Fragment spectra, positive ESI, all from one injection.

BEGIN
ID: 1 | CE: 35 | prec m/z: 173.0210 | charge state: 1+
98.9840 [100] [H4O4P+]
END
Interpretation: Likely formula C3H9O6P ([M+H]+, ion C3H10O6P+). Retention time: 734 s.
Possible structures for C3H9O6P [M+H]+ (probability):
11% Glycerol 3-phosphate, O=P(O)(O)OCC(O)CO
5% 1,1-dihydroxypropan-2-yl dihydrogen phosphate, CC(OP(=O)(O)O)C(O)O
84% none of these

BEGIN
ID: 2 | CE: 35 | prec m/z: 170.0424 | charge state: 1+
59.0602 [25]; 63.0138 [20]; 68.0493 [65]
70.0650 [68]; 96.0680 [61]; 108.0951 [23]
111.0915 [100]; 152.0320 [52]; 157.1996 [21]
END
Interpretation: Composition C5H9NNaO4+; not identified further. Much of the strong signal is not assigned to this ion. Retention time: 743 s.

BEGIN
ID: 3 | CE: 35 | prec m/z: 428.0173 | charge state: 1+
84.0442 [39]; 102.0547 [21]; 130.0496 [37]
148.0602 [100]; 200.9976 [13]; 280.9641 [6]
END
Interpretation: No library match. Candidate ion formulas, none certain: C9H20NO12P2S+ (score 0.09, explains 91%). Small ions: 148.0602 C5H10NO4+, 130.0496 C5H8NO3+, 102.0547 C4H8NO2+, 84.0442 C4H6NO+. Commonly read as 84.0442 (glutamate or glutamine fragment), though other structures fit. Retention time: 744 s.

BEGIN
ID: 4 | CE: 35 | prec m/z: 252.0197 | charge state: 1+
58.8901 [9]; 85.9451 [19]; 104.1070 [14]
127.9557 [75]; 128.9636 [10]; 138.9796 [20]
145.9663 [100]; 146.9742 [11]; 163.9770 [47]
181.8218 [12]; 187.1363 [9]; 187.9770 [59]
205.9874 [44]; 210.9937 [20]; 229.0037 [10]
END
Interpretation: Likely inorganic or metal-containing ion. Retention time: 736 s.

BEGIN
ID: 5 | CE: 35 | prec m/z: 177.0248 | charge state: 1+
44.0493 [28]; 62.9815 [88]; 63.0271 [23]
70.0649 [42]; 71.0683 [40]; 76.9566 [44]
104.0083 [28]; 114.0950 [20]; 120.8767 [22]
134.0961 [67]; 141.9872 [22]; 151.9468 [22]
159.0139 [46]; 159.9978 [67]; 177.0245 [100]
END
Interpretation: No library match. Formula: undetermined. Precursor loses NH3 to 159.9978, H2O to 159.0139, H2O + NH3 to 141.9872. Retention time: 725 s.

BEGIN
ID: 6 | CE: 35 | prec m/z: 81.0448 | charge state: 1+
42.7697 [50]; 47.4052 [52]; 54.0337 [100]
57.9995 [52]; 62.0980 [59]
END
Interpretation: Composition C4H5N2+; not identified further. A better scan would help confirm this. Much of the strong signal is not assigned to this ion. Retention time: 731 s.

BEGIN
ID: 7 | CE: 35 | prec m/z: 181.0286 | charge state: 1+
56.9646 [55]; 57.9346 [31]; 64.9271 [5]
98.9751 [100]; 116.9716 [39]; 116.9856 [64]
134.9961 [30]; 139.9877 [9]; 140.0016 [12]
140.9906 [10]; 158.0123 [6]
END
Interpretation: Likely inorganic or metal-containing ion. Retention time: 737 s.

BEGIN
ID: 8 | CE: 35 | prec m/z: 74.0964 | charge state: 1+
41.0877 [1]; 41.8507 [1]; 42.4211 [1]
46.0650 [18] [C2H8N+]; 47.0965 [1]; 50.7253 [1]
53.0133 [1]; 56.0493 [2]; 58.2592 [1]
63.6338 [1]; 72.0722 [1]; 74.0962 [100] [precursor]
END
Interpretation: Composition C4H12N+; not identified further. Likely class: Organonitrogen compounds. Possibly formed in the source. Retention time: 736 s.

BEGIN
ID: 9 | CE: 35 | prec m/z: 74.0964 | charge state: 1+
41.9586 [1]; 45.7989 [1]; 46.0650 [21] [C2H8N+]
48.3592 [1]; 48.3957 [1]; 50.7251 [2]
50.7989 [1]; 50.9564 [1]; 56.0493 [1]
57.6621 [1]; 59.1720 [1]; 74.0962 [100] [precursor]
END
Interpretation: Composition C4H12N+; not identified further. Likely class: Organonitrogen compounds. Possibly formed in the source. Retention time: 726 s.

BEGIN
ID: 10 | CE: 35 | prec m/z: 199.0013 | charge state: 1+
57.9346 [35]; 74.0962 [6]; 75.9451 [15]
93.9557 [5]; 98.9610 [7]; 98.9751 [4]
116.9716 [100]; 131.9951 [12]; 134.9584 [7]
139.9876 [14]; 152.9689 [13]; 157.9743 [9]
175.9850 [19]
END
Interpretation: Likely inorganic or metal-containing ion. Retention time: 729 s.

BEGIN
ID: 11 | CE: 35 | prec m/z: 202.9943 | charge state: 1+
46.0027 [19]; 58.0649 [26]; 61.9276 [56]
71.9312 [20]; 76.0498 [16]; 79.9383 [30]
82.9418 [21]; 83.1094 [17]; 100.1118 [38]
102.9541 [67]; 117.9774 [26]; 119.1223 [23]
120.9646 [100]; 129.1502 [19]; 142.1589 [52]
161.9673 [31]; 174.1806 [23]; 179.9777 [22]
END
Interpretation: Likely inorganic or metal-containing ion. Retention time: 734 s.

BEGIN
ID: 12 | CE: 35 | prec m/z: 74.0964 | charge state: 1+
46.0650 [17] [C2H8N+]; 47.5903 [1]; 48.8449 [1]
50.7254 [1]; 56.0494 [2]; 64.9451 [1]
74.0962 [100] [precursor]
END
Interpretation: Composition C4H12N+; not identified further. Likely class: Organonitrogen compounds. Possibly formed in the source. Retention time: 731 s.

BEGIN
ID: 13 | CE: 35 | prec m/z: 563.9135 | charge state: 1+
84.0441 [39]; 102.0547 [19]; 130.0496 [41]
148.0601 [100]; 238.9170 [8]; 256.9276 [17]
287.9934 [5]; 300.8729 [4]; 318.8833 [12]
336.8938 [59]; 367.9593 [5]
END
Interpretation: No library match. Formula: undetermined. Small ions: 148.0601 C5H10NO4+, 130.0496 C5H8NO3+, 102.0547 C4H8NO2+, 84.0441 C4H6NO+. Commonly read as 84.0441 (glutamate or glutamine fragment), though other structures fit. Retention time: 746 s.

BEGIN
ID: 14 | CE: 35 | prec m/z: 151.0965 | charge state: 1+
42.0337 [5]; 45.0334 [100] [C2H5O+]; 89.0594 [11] [C4H9O2+]
END
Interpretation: [M+H]+ of C6H14O4; best candidate, uncertain: Triethylene glycol, OCCOCCOCCO. Likely class: Organooxygen compounds. Retention time: 739 s.
Possible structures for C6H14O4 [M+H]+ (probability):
56% Triethylene glycol, OCCOCCOCCO
44% none of these

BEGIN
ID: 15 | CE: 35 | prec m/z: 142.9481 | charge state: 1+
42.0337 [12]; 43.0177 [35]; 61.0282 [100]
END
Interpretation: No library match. Formula: undetermined. Retention time: 728 s.

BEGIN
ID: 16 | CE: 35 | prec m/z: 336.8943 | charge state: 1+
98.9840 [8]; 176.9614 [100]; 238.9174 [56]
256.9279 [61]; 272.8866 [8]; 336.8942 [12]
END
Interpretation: Likely inorganic or metal-containing ion. Retention time: 745 s.

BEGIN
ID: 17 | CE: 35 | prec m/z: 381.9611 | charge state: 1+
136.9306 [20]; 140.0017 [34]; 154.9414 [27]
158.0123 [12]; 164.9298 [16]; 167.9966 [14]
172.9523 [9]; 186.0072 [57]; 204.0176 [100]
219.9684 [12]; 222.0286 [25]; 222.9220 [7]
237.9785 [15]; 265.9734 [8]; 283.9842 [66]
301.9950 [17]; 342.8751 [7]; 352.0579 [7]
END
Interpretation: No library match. Formula: undetermined. Precursor loses HPO3 to 301.9950, H3PO4 to 283.9842. Retention time: 743 s.

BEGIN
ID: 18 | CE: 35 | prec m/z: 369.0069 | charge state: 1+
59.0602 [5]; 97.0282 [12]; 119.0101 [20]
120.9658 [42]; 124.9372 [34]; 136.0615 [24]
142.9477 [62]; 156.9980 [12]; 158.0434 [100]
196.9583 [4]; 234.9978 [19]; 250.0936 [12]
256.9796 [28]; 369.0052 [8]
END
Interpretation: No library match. Formula: undetermined. Small ions: 136.0615 C5H6N5+, 97.0282 C5H5O2+. Commonly read as 136.0615 (protonated adenine), though other structures fit. Retention time: 737 s.

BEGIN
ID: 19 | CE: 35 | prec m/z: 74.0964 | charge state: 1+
41.0634 [1]; 42.0338 [2]; 44.0493 [1] [C2H6N+]
46.0650 [20] [C2H8N+]; 50.7253 [3]; 55.5986 [1]
56.0494 [3]; 57.0334 [2]; 74.0962 [100] [precursor]
END
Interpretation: Composition C4H12N+; not identified further. Likely class: Organonitrogen compounds. Possibly formed in the source. Retention time: 745 s.

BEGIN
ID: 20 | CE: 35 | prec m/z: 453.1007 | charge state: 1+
89.0595 [5] [C4H9O2+]; 176.9923 [14]; 195.0027 [100]
238.0450 [90] [C5H14NNaO6P+]; 239.1058 [8]
END
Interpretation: Ion formula probably C10H28N2NaO12P2+. Retention time: 723 s.

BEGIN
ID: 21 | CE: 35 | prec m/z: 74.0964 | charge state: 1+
46.0650 [21] [C2H8N+]; 50.7248 [2]; 51.0645 [1]
56.0493 [2]; 57.0697 [1] [C4H9+]; 74.0962 [100] [precursor]
END
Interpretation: Composition C4H12N+; not identified further. Likely class: Organonitrogen compounds. Possibly formed in the source. Retention time: 740 s.

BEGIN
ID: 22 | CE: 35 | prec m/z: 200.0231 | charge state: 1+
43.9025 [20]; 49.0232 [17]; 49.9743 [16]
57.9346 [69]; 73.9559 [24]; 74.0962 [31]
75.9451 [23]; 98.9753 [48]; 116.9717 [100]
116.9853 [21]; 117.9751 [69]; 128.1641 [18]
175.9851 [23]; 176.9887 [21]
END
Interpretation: Likely inorganic or metal-containing ion. Retention time: 738 s.

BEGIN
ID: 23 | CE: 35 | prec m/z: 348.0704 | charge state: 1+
97.0282 [7] [C5H5O2+]; 136.0615 [100] [C5H6N5+ protonated adenine]
END
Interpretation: [M+H]+ of C10H14N5O7P, probably adenosine 5'-monophosphate, Nc1ncnc2c1ncn2C1OC(COP(=O)(O)O)C(O)C1O. Likely class: Purine nucleotides. Retention time: 739 s.
Possible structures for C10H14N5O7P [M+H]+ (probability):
79% adenosine 5'-monophosphate, Nc1ncnc2c1ncn2C1OC(COP(=O)(O)O)C(O)C1O
5% 2'-Adenylic acid, Nc1ncnc2c1ncn2C1OC(CO)C(O)C1OP(=O)(O)O
4% 3'-AMP, Nc1ncnc2c1ncn2C1OC(CO)C(OP(=O)(O)O)C1O
3% 7-(5-O-phosphono-ribofuranosyl)-7H-purin-2-amine, N=c1nc2ncn(C3OC(COP(=O)(O)O)C(O)C3O)c2c[nH]1
9% none of these

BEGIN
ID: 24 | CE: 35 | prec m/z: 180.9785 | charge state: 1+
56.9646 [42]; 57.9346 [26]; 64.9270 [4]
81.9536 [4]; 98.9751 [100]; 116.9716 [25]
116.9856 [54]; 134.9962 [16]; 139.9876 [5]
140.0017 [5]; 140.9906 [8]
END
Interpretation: Likely inorganic or metal-containing ion. The spectrum may be mixed. Retention time: 739 s.

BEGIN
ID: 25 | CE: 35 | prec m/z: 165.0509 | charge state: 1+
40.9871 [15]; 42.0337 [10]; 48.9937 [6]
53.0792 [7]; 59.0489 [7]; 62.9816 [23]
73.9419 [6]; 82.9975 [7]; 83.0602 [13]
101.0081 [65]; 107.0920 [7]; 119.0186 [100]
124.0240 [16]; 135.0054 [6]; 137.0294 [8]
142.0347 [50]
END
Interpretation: Reads as magnesium adduct ion (MgC6H9N2O2+). Retention time: 741 s.

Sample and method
Sample origin: Homo sapiens
MS platform: Thermo Orbitrap Fusion Lumos Tribrid
Sample: method: HILIC positive mode; health: leukemia, short-term responder to CD19 CAR T therapy; material: CAR-T cells; treatment: untreated control; outcome: Short term responders
Dataset: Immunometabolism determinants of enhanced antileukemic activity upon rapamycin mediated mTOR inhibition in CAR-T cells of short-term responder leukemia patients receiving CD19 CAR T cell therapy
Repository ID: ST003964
